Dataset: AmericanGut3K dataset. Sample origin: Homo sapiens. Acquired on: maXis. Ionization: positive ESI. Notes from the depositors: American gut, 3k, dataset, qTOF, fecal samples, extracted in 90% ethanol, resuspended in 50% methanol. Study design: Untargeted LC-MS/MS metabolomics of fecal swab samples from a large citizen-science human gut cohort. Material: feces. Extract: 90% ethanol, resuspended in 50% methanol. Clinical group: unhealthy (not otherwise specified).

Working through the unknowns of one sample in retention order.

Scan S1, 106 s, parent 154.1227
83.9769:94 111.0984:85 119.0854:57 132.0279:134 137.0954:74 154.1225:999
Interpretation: Composition C9H16NO+; not identified further.

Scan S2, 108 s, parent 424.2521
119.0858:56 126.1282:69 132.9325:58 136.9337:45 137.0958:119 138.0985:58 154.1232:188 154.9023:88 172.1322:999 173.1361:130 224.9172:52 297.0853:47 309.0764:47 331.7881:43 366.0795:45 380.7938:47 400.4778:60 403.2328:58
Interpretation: By mass alone: 154.1232 C9H16NO+, 126.1282 C8H16N+, 119.0858 C9H11+. Ranked ion formulas (unconfirmed): C23H38NO4S+, score 0.31. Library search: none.

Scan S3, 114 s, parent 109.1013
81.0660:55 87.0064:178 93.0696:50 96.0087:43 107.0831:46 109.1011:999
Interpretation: Tentative composition C8H13+. May be an in-source fragment.

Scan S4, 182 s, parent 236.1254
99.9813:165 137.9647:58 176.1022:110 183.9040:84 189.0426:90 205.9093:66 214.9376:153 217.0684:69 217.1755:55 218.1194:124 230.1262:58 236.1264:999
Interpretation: Composition C11H19NNaO3+; not identified further. Another ion of the same compound would help confirm this.

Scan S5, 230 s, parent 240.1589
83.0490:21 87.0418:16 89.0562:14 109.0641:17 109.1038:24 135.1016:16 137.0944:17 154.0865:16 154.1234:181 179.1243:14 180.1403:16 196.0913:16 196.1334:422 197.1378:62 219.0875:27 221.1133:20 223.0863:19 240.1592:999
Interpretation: Tentative composition C13H22NO3+. A better scan would help confirm this.
Fragment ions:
  83.0490: C5H7O+ (C8H15NO2 lost)
  109.0641: C7H9O+ (C6H13NO2 lost)
  154.1234: C9H16NO+ (C4H6O2 lost)
  196.1334: C11H18NO2+ (C2H4O lost)
  240.1592: C13H22NO3+ (precursor)

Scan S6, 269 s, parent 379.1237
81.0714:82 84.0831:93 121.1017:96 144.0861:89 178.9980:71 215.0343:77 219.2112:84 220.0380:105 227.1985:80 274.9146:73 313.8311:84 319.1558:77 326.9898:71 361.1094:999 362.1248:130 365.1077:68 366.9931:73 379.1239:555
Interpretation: Tentative composition C17H17F6N2O+. A better scan would help confirm this.

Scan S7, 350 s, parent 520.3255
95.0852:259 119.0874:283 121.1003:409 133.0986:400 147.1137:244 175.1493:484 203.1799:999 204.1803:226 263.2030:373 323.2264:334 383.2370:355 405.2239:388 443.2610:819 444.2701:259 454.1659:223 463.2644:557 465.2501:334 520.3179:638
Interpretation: By mass alone: 121.1003 C9H13+, 95.0852 C7H11+. Formula: undetermined. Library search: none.

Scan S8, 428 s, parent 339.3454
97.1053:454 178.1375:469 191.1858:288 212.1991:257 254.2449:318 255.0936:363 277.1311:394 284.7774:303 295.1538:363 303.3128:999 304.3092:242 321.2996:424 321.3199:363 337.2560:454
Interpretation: Tentative composition C22H44NO+. What was isolated is the M+1 isotope of that ion.

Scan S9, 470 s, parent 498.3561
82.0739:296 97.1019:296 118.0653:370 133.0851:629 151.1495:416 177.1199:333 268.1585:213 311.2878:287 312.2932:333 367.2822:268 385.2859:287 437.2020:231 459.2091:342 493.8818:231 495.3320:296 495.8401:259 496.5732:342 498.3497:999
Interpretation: By mass alone: 118.0653 C8H8N+, 97.1019 C7H13+. Formula: undetermined. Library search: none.

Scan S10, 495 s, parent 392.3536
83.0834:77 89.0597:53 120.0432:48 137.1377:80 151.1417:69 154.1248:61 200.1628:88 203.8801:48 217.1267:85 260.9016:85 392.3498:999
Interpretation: Tentative composition C25H46NO2+. A better scan would help confirm this.

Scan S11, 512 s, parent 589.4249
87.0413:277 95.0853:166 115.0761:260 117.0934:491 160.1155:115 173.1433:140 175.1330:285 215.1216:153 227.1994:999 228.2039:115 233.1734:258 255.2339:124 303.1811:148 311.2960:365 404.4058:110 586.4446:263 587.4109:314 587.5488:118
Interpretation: By mass alone: 115.0761 C6H11O2+, 95.0853 C7H11+. Formula: undetermined. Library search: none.

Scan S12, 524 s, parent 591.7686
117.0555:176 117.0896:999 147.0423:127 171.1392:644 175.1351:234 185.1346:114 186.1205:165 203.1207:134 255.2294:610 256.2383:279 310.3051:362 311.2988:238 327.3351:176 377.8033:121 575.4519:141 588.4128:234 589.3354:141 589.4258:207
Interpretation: By mass alone: 117.0555 C5H9O3+. Formula: undetermined. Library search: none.
